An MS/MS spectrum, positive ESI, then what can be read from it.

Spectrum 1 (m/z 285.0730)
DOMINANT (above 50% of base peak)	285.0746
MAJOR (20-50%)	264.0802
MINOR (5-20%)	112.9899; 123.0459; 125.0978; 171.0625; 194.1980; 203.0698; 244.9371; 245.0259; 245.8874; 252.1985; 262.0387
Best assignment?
Ion formula probably C16H13O5+. This scan alone may not settle the call. tR 2.7 min.

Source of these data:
Species: Citrus sinensis
MS platform: maXis 4G
Study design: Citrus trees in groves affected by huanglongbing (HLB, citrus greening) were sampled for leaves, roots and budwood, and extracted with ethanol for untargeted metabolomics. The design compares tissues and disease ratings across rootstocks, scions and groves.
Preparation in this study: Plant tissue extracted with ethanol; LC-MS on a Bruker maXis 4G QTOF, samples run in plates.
Health: Non-Survivor
Hlb disease rating: 1
Strain: Ruby Red
Material: Roots
Genotype: rootstock: 897 (Cleo x Flying Dragon Trifoliate)
Dataset: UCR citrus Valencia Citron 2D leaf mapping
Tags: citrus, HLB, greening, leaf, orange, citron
